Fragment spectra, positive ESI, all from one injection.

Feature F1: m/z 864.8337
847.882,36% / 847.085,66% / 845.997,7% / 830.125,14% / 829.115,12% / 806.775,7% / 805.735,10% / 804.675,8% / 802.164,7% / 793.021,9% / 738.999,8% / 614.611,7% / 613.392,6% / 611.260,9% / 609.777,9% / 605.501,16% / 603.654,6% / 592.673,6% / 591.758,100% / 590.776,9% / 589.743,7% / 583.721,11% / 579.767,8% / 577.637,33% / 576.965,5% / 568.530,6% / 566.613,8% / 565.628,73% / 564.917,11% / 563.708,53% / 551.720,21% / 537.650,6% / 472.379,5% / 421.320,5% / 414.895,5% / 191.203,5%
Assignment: Tentative composition C55H110NO5+. This scan alone may not settle the call. tR 73.3 min.

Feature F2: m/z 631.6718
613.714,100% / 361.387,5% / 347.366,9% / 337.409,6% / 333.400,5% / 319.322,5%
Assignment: The ion is C44H87O+. This scan alone may not settle the call. Much of the strong signal is not assigned to this ion. tR 73.9 min.

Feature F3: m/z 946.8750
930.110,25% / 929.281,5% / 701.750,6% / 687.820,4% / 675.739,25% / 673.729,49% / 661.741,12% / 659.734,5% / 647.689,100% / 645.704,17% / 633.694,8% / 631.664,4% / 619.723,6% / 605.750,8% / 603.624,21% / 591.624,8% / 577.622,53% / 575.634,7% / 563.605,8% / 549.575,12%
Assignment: Tentative composition C60H116NO6+. tR 73.2 min.

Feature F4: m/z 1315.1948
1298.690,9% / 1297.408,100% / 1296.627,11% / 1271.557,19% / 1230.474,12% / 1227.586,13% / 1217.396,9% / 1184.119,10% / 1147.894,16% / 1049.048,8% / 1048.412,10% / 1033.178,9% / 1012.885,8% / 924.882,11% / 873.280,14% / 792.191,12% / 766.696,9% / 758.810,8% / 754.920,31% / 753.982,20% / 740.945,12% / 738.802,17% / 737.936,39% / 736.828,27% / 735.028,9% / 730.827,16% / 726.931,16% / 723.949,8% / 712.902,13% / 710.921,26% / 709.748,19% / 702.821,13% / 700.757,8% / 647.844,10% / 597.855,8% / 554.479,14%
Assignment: Tentative composition C90H156NO4+. This ion alone may not settle the call. tR 72.9 min.

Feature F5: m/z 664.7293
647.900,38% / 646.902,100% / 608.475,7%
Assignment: Likely inorganic or metal-containing ion. Confidence 0.80. tR 73.3 min.

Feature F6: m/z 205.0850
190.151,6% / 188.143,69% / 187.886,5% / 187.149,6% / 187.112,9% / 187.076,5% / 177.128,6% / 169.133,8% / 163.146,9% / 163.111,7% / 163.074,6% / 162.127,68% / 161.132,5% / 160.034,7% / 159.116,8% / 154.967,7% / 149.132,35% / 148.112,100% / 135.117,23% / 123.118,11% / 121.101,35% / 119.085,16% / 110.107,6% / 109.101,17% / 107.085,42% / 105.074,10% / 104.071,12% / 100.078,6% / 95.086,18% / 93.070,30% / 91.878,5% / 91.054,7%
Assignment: Tentative composition C12H13O3+. This scan alone may not settle the call. tR 73.5 min.

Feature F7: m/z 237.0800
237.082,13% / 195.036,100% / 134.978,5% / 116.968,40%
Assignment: Probably not a sample metabolite as such: calcium adduct ion, CaC8H21O3S+. Confidence 0.93. tR 73.1 min.

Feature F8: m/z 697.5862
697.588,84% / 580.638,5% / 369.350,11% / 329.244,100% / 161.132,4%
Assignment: C47H78NaO2+; most likely C47H78O2 as [M+Na]+. No structure assigned. Class: Steroids and steroid derivatives. Confidence 0.95. tR 73.1 min.
Peak assignments: 697.588: C47H78NaO2+ precursor | 369.350: C27H45+ | 329.244: C20H34NaO2+ | 161.132: C12H17+

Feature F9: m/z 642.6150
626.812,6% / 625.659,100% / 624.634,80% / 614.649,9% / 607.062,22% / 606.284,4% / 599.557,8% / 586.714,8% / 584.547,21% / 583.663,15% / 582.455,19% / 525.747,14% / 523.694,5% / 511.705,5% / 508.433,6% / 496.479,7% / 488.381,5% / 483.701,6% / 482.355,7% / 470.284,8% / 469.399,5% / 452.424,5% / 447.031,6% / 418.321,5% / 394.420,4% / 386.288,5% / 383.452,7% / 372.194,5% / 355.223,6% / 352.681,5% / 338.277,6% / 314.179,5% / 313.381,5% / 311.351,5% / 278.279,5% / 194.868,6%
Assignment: Tentative composition C43H80NO2+. tR 73.7 min.

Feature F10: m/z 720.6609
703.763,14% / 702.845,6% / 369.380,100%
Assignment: Tentative composition C49H86NO2+. This scan alone may not settle the call. Much of the strong signal is not assigned to this ion. tR 73.7 min.

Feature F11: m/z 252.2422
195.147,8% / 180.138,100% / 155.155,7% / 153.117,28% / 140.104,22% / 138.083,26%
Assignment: The ion is C15H30N3+. This scan alone may not settle the call. Much of the strong signal is not assigned to this ion. tR 73.7 min.

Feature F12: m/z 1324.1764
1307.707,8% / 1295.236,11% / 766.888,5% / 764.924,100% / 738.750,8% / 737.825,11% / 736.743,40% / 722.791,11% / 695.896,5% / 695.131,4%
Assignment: Tentative composition C90H156NaO4+. This ion alone may not settle the call. Much of the strong signal is not assigned to this ion. tR 73.5 min.

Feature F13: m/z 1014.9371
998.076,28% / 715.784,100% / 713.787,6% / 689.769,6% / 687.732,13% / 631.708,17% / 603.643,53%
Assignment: Tentative composition C65H124NO6+. tR 73.9 min.

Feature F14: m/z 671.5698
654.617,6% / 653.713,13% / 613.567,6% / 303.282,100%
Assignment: The ion is C45H76NaO2+. This scan alone may not settle the call. Much of the strong signal is not assigned to this ion. tR 73.1 min.

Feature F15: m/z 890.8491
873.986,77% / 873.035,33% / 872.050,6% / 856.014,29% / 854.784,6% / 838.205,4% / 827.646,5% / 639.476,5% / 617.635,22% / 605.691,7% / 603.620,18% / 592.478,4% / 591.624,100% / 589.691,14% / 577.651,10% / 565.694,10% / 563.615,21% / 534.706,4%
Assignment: Tentative composition C57H112NO5+. This scan alone may not settle the call. tR 73.3 min.

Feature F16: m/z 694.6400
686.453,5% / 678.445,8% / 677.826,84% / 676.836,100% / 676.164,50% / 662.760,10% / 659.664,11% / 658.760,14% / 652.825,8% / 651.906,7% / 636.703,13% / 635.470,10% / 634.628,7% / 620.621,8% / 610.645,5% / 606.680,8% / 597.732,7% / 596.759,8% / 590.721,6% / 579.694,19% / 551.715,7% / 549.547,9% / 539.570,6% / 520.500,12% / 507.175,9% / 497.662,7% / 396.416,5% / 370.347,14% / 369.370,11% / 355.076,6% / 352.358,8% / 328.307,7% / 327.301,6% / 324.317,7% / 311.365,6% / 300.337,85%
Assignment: Likely inorganic or metal-containing ion. Confidence 0.65. tR 73.2 min.

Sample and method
Species: Homo sapiens
Instrument: LTQ Orbitrap Velos
This injection: time: 48 h; extract: MPLEx chloroform/methanol, organic phase; treatment: mock infection; material: primary human airway epithelial cells; method: lipidomics, positive mode, LTQ Orbitrap Velos, HSS T3 column
Project: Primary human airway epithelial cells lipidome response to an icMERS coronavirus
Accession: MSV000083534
